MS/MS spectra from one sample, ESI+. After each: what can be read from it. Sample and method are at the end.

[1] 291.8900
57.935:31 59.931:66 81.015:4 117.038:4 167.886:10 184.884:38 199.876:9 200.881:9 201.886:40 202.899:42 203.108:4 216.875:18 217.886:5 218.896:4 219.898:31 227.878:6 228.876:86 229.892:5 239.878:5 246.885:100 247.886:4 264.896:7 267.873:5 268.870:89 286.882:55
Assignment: Likely inorganic or metal-containing ion. Elutes at 6.0 min.

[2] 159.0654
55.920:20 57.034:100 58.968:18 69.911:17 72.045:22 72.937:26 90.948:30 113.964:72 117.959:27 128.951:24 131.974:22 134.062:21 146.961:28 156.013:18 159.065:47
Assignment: Tentative composition C7H11O4+. The call may need more than this one scan. Elutes at 9.0 min.

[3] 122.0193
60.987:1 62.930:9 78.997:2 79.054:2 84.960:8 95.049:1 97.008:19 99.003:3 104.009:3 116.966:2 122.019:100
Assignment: Mass differences fit H2O to 104.009. Formula: undetermined. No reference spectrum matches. Elutes at 9.1 min.

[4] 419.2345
57.070:24[C4H9+] 251.047:100[C12H12O4P+] 252.050:7 307.109:56[C16H20O4P+] 307.145:2 308.113:8 363.172:62[C20H28O4P+ loss of C4H8] 364.176:7
Assignment: [M+H]+ of C24H35O4P; a weak lead is CC(C)(C)c1ccc(OP(=O)(O)Oc2ccccc2C(C)(C)C)c(C(C)(C)C)c1 or something close to it. Elutes at 4.9 min.
Chance of each structure for C24H35O4P [M+H]+: CC(C)(C)c1ccc(OP(=O)(O)Oc2ccccc2C(C)(C)C)c(C(C)(C)C)c1 (22%) | CC(C)(C)c1ccc(OP(=O)(O)Oc2ccc(C(C)(C)C)cc2C(C)(C)C)cc1 (in silico) (5%) | none of these (73%)

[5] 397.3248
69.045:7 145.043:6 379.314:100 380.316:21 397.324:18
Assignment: Mass differences fit H2O to 379.314. Small ions: 69.045 C3H5N2+. Formula candidates: C23H45N2OS+ 0.33. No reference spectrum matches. Elutes at 5.9 min.

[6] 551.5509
65.043:3 109.909:3 267.280:12[C17H35N2+] 268.263:31[C17H34NO+] 281.294:22[C18H37N2+] 282.279:100[C18H36NO+] 283.282:7 295.311:28[C19H39N2+] 296.294:88[C19H38NO+] 296.324:4 297.297:15 299.306:23[C18H39N2O+] 309.327:6[C20H41N2+] 310.309:31 313.322:18[C19H41N2O+] 314.325:4 327.337:7[C20H43N2O+] 418.916:4 551.552:5[precursor]
Assignment: [M+H]+ of C35H70N2O2; a weak lead is N-[2-(hexadecanoylamino)ethyl]heptadecanamide, CCCCCCCCCCCCCCCCC(=O)NCCNC(=O)CCCCCCCCCCCCCCC or something close to it. Likely class: Fatty Acyls. Elutes at 5.8 min.
Chance of each structure for C35H70N2O2 [M+H]+: N-[2-(hexadecanoylamino)ethyl]heptadecanamide, CCCCCCCCCCCCCCCCC(=O)NCCNC(=O)CCCCCCCCCCCCCCC (57%) | N-[3-(hexadecanoylamino)propyl]hexadecanamide, CCCCCCCCCCCCCCCC(=O)NCCCNC(=O)CCCCCCCCCCCCCCC (8%) | none of these (35%)

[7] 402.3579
57.070:3 283.263:100[C18H35O2+] 284.266:12 402.358:20[precursor]
Assignment: Likely 2-hexadecanoyloxyethyl-bis(2-hydroxyethyl)-methylazanium, CCCCCCCCCCCCCCCC(=O)OCC[N+](C)(CCO)CCO or a close isomer (C23H48NO4, [M]+). Elutes at 6.0 min.
Chance of each structure: 2-hexadecanoyloxyethyl-bis(2-hydroxyethyl)-methylazanium, CCCCCCCCCCCCCCCC(=O)OCC[N+](C)(CCO)CCO as [M]+ (70%) | 2-[2-[2-(methylamino)ethoxy]ethoxy]ethyl hexadecanoate, CCCCCCCCCCCCCCCC(=O)OCCOCCOCCNC as [M+H]+ (5%) | none of these (25%)

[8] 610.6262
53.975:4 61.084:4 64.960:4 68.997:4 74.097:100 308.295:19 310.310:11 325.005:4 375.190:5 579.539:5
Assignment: Small ions: 74.097 C4H12N+. Formula candidates: C43H80N+ 0.13. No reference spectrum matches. Elutes at 5.2 min.

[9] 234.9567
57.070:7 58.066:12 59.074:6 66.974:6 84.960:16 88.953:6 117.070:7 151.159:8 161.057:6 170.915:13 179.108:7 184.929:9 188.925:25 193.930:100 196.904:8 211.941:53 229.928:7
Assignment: Likely inorganic or metal-containing ion. Elutes at 6.2 min.

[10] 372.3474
57.070:2 71.086:2 283.263:100[C18H35O2+ loss of C4H11NO] 284.266:12 372.348:23[precursor]
Assignment: Likely 2-hexadecanoyloxyethyl-(2-hydroxyethyl)-dimethylazanium, CCCCCCCCCCCCCCCC(=O)OCC[N+](C)(C)CCO or a close isomer (C22H46NO3, [M]+). Elutes at 6.0 min.
Chance of each structure for C22H46NO3 [M]+: 2-hexadecanoyloxyethyl-(2-hydroxyethyl)-dimethylazanium, CCCCCCCCCCCCCCCC(=O)OCC[N+](C)(C)CCO (79%) | none of these (21%)

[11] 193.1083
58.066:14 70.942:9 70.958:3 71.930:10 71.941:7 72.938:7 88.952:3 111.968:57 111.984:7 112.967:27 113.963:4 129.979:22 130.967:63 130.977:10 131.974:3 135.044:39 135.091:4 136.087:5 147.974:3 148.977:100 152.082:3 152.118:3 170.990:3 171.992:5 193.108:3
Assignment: Tentative composition C9H13N4O+. Another ion of the same compound would help confirm this. Some main peaks are unassigned, so the spectrum may be mixed. Elutes at 6.0 min.

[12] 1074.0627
281.295:39[C18H37N2+] 282.279:100[C18H36NO+] 283.282:9 299.305:27[C18H39N2O+] 537.535:18 538.535:3
Assignment: Tentative composition C68H137N4O4+. Elutes at 5.0 min.
Chance of each structure for C34H68N2O2 [2M+H]+: N-[2-(hexadecanoylamino)ethyl]hexadecanamide, CCCCCCCCCCCCCCCC(=O)NCCNC(=O)CCCCCCCCCCCCCCC (30%) | 2-pentyl-N-[2-(2-pentylundecanoylamino)ethyl]undecanamide, CCCCCCCCCC(CCCCC)C(=O)NCCNC(=O)C(CCCCC)CCCCCCCCC (3%) | CCCCCCCCCCCCCCCC(=O)NCC(C)CNC(=O)CCCCCCCCCCCCC (in silico) (3%) | none of these (64%)

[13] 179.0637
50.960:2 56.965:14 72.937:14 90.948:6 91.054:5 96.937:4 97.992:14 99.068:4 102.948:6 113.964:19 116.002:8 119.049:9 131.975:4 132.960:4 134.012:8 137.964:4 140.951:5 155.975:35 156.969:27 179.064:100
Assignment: Likely inorganic or metal-containing ion. Elutes at 6.6 min.

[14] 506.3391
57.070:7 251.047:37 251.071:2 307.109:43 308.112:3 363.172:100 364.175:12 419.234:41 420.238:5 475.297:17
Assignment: Mass differences fit CH5N to 475.297. Formula candidates: C29H49NO4P+ 0.81. The first would be C29H48NO4P as [M+H]+. If C29H49NO4P+: main product ions: 475.297 C28H44O4P+, 419.234 C24H36O4P+, 363.172 C20H28O4P+, 307.109 C16H20O4P+, 251.047 C12H12O4P+, 57.070 C4H9+. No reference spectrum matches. Elutes at 4.8 min.

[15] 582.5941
58.911:2 159.036:3 260.877:3 268.319:4 281.294:32 282.278:100[C18H36NO+] 283.284:6 299.305:18[C18H39N2O+] 537.532:17
Assignment: Tentative composition C36H76N3O2+. Another ion of the same compound would help confirm this. Elutes at 5.0 min.

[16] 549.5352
50.900:3 59.960:3 60.058:3 73.076:26[C3H9N2+] 94.077:3 102.852:3 210.849:4 282.279:100[C18H36NO+] 283.280:4 311.306:37[C19H39N2O+]
Assignment: Tentative composition C35H69N2O2+. Elutes at 4.8 min.
Chance of each structure for C35H68N2O2 [M+H]+: 1-(3-hexadecanoylimidazolidin-1-yl)hexadecan-1-one, CCCCCCCCCCCCCCCC(=O)N1CCN(C(=O)CCCCCCCCCCCCCCC)C1 (13%) | none of these (87%)

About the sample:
Acquired on: Q Exactive
This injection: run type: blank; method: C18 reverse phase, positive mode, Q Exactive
Project: CMI - SEED - Cecum Metabolomics
